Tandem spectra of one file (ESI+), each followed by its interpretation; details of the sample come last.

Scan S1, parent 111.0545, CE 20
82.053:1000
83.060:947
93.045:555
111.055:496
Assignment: Tentatively Imidazole-4-acetaldehyde, O=CCc1c[nH]cn1 (C5H6N2O, [M+H]+). Class: Azoles. tR 12.1 min.
Annotated peaks: 83.060 = C4H7N2+ (loss of CO); 93.045 = C5H5N2+ (loss of H2O); 111.055 = C5H7N2O+ precursor
Structure candidates for C5H6N2O [M+H]+, most likely first: 0.58 Imidazole-4-acetaldehyde, O=CCc1c[nH]cn1; 0.42 none of these

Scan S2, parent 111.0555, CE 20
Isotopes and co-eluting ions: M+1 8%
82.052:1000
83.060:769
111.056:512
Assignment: [M+H]+ of C5H6N2O, probably Imidazole-4-acetaldehyde, O=CCc1c[nH]cn1. Class: Azoles. tR 12.5 min.
Annotated peaks: 83.060 = C4H7N2+ (loss of CO); 111.056 = C5H7N2O+ precursor
Structure candidates for C5H6N2O [M+H]+, most likely first: 0.82 Imidazole-4-acetaldehyde, O=CCc1c[nH]cn1; 0.18 none of these

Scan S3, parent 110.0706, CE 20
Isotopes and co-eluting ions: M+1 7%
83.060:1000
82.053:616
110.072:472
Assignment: C5H8N3+; most likely C5H7N3 as [M+H]+. No structure assigned. A better scan would help confirm this. tR 12.0 min.
Annotated peaks: 83.060 = C4H7N2+ (loss of HCN); 110.072 = C5H8N3+ precursor

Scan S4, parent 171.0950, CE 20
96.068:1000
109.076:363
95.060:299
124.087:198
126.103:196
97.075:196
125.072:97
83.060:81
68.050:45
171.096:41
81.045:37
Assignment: Tentatively 3-methylhistidine, Cn1cncc1CC(N)C(=O)O (C7H11N3O2, [M+H]+). Class: Carboxylic acids and derivatives. What was isolated is the M+1 isotope of that ion. tR 12.6 min.

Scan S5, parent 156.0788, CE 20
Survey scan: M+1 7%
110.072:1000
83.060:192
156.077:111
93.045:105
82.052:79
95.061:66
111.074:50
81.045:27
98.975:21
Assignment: Tentatively histidine, NC(Cc1c[nH]cn1)C(=O)O or a related isomer (C6H9N3O2, [M+H]+). Class: Carboxylic acids and derivatives. tR 12.4 min.
Annotated peaks: 83.060 = C4H7N2+ (loss of C2H3NO2); 93.045 = C5H5N2+ (loss of CH5NO2); 95.061 = C5H7N2+ (loss of CH3NO2); 110.072 = C5H8N3+ (loss of CH2O2); 156.077 = C6H10N3O2+ precursor
Structure candidates for C6H9N3O2 [M+H]+, most likely first: 0.30 histidine, NC(Cc1c[nH]cn1)C(=O)O; 0.04 3-Imidazolyl-alanine, NC(Cc1ncc[nH]1)C(=O)O; 0.66 none of these

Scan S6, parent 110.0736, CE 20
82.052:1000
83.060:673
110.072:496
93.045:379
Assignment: C5H8N3+; most likely C5H7N3 as [M+H]+. No structure assigned. tR 12.3 min.
Annotated peaks: 83.060 = C4H7N2+ (loss of HCN); 93.045 = C5H5N2+ (loss of NH3); 110.072 = C5H8N3+ precursor

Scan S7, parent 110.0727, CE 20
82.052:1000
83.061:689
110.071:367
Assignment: Ion formula probably C5H8N3+. May be an in-source fragment. tR 12.5 min.
Annotated peaks: 83.061 = C4H7N2+ (loss of HCN); 110.071 = C5H8N3+ precursor

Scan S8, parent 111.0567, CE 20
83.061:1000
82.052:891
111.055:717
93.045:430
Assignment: Tentatively Imidazole-4-acetaldehyde, O=CCc1c[nH]cn1 (C5H6N2O, [M+H]+). Class: Azoles. tR 12.5 min.
Annotated peaks: 83.061 = C4H7N2+ (loss of CO); 93.045 = C5H5N2+ (loss of H2O); 111.055 = C5H7N2O+ precursor
Structure candidates for C5H6N2O [M+H]+, most likely first: 0.58 Imidazole-4-acetaldehyde, O=CCc1c[nH]cn1; 0.42 none of these

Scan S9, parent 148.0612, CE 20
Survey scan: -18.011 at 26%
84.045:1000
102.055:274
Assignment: [M+H]+ of C5H9NO4, probably glutamic acid, NC(CCC(=O)O)C(=O)O. Class: Carboxylic acids and derivatives. tR 12.0 min.
Annotated peaks: 84.045 = C4H6NO+ (loss of CH2O2 + H2O); 102.055 = C4H8NO2+ (loss of CH2O2)
Structure candidates for C5H9NO4 [M+H]+, most likely first: 0.87 glutamic acid, NC(CCC(=O)O)C(=O)O; 0.13 none of these

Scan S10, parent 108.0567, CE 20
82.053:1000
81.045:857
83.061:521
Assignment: Composition C5H6N3+; not identified further. tR 12.7 min.
Annotated peaks: 81.045 = C4H5N2+ (loss of HCN)

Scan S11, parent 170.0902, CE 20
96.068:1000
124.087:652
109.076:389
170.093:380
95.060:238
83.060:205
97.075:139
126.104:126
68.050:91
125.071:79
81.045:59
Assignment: C7H12N3O2+; most likely C7H11N3O2 as [M+H]+. No structure assigned. tR 12.1 min.
Annotated peaks: 68.050 = C4H6N+; 81.045 = C4H5N2+ (loss of C3H7NO2); 83.060 = C4H7N2+ (loss of C3H5NO2); 95.060 = C5H7N2+ (loss of C2H5NO2); 97.075 = C5H9N2+ (loss of C2H3NO2); 109.076 = C6H9N2+ (loss of CH3NO2); 124.087 = C6H10N3+ (loss of CH2O2); 125.071 = C6H9N2O+ (loss of CH3NO); 126.104 = C6H12N3+ (loss of CO2); 170.093 = C7H12N3O2+ precursor
Structure candidates for C7H11N3O2 [M+H]+, most likely first: 0.30 1-Methyl-L-histidine, Cn1cnc(CC(N)C(=O)O)c1; 0.12 3-methylhistidine, Cn1cncc1CC(N)C(=O)O; 0.58 none of these

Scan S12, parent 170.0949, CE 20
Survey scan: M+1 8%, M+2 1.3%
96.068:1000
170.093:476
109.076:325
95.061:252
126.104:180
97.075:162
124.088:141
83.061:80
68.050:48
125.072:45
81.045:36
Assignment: C7H12N3O2+; most likely C7H11N3O2 as [M+H]+. No structure assigned. Class: Carboxylic acids and derivatives. tR 12.7 min.
Annotated peaks: 68.050 = C4H6N+; 83.061 = C4H7N2+ (loss of C3H5NO2); 95.061 = C5H7N2+ (loss of C2H5NO2); 97.075 = C5H9N2+ (loss of C2H3NO2); 109.076 = C6H9N2+ (loss of CH3NO2); 124.088 = C6H10N3+ (loss of CH2O2); 125.072 = C6H9N2O+ (loss of CH3NO); 126.104 = C6H12N3+ (loss of CO2); 170.093 = C7H12N3O2+ precursor
Structure candidates for C7H11N3O2 [M+H]+, most likely first: 0.30 1-Methyl-L-histidine, Cn1cnc(CC(N)C(=O)O)c1; 0.12 3-methylhistidine, Cn1cncc1CC(N)C(=O)O; 0.58 none of these

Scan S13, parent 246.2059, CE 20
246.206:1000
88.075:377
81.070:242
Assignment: Composition C13H28NO3+; not identified further. A better scan would help confirm this. tR 12.2 min.
Annotated peaks: 81.070 = C6H9+; 88.075 = C4H10NO+; 246.206 = C13H28NO3+ precursor

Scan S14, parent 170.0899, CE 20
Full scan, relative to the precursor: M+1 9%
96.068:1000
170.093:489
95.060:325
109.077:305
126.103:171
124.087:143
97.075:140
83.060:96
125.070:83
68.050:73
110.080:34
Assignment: C7H12N3O2+; most likely C7H11N3O2 as [M+H]+. No structure assigned. tR 12.6 min.
Annotated peaks: 68.050 = C4H6N+; 83.060 = C4H7N2+ (loss of C3H5NO2); 95.060 = C5H7N2+ (loss of C2H5NO2); 97.075 = C5H9N2+ (loss of C2H3NO2); 109.077 = C6H9N2+ (loss of CH3NO2); 124.087 = C6H10N3+ (loss of CH2O2); 125.070 = C6H9N2O+ (loss of CH3NO); 126.103 = C6H12N3+ (loss of CO2); 170.093 = C7H12N3O2+ precursor
Structure candidates for C7H11N3O2 [M+H]+, most likely first: 0.30 1-Methyl-L-histidine, Cn1cnc(CC(N)C(=O)O)c1; 0.12 3-methylhistidine, Cn1cncc1CC(N)C(=O)O; 0.58 none of these

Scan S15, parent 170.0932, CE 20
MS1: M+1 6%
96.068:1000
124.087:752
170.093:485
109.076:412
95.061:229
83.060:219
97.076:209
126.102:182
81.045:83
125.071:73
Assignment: Tentatively 3-methylhistidine, Cn1cncc1CC(N)C(=O)O (C7H11N3O2, [M+H]+). Class: Carboxylic acids and derivatives. tR 12.0 min.
Annotated peaks: 81.045 = C4H5N2+ (loss of C3H7NO2); 83.060 = C4H7N2+ (loss of C3H5NO2); 95.061 = C5H7N2+ (loss of C2H5NO2); 97.076 = C5H9N2+ (loss of C2H3NO2); 109.076 = C6H9N2+ (loss of CH3NO2); 124.087 = C6H10N3+ (loss of CH2O2); 125.071 = C6H9N2O+ (loss of CH3NO); 126.102 = C6H12N3+ (loss of CO2); 170.093 = C7H12N3O2+ precursor
Structure candidates for C7H11N3O2 [M+H]+, most likely first: 0.59 3-methylhistidine, Cn1cncc1CC(N)C(=O)O; 0.19 1-Methyl-L-histidine, Cn1cnc(CC(N)C(=O)O)c1; 0.22 none of these

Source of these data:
Sample origin: Homo sapiens
Mass spectrometer: Bruker Impact II QqTOF
Study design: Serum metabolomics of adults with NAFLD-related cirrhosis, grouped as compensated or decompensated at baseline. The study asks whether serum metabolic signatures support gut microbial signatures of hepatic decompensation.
Run details: method: HILIC; SeQuant ZIC-pHILIC Column; Bruker Impact II QqTOF; material: serum; clinical group: compensated NAFLD-related cirrhosis; chromatography: HILIC; SeQuant ZIC-pHILIC Column
Data set: Cirrhosis-related metabolomics study
